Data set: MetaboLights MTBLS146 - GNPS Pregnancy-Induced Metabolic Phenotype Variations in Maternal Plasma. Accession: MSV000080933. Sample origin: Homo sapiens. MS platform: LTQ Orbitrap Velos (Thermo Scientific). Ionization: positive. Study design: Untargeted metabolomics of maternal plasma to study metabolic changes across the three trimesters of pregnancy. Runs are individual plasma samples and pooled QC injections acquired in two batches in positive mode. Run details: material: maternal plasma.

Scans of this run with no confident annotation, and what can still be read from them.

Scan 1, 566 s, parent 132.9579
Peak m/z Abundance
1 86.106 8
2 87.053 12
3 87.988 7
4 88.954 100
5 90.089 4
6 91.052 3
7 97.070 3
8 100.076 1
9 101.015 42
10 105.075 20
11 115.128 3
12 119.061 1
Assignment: Likely inorganic or metal-containing ion. A better scan would help confirm this. (p = 0.76)

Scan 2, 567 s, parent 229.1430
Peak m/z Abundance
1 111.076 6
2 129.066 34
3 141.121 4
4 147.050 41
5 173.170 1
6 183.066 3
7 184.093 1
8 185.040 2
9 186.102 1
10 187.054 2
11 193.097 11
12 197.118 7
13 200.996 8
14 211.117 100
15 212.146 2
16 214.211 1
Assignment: Ion formula probably C12H21O4+. A better scan would help confirm this. Some main peaks are unassigned, so the spectrum may be mixed.

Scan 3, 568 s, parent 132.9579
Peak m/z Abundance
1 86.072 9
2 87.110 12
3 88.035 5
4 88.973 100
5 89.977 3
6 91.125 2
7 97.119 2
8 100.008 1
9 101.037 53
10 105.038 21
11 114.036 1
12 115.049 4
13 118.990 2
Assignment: Likely inorganic or metal-containing ion. A better scan would help confirm this. (p = 0.72)

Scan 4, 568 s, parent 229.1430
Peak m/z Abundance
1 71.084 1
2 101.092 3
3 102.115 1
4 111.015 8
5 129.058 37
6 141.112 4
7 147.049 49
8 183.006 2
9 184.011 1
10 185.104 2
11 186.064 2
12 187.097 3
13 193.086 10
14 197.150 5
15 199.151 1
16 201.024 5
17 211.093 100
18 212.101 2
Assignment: Ion formula probably C12H21O4+. A better scan would help confirm this. Some main peaks are unassigned, so the spectrum may be mixed.

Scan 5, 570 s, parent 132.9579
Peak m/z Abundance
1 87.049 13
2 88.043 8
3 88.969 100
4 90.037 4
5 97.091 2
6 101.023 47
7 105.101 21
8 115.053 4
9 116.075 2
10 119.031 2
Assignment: Likely inorganic or metal-containing ion. A better scan would help confirm this. (p = 0.68)

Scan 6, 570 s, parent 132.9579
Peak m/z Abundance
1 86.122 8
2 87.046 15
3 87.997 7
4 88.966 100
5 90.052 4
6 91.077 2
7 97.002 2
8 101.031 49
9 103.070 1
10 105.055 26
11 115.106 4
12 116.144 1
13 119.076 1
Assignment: Likely inorganic or metal-containing ion. A better scan would help confirm this. (p = 0.78)

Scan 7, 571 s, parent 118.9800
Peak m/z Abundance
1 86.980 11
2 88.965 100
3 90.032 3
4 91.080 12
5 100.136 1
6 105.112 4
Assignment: Likely inorganic or metal-containing ion. A better scan would help confirm this. (p = 0.78)

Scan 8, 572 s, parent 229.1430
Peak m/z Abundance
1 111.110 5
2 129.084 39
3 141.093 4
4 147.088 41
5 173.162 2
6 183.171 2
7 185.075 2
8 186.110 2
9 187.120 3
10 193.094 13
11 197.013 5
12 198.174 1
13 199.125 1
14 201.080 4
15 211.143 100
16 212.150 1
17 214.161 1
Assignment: Ion formula probably C12H21O4+. A better scan would help confirm this. Some main peaks are unassigned, so the spectrum may be mixed.
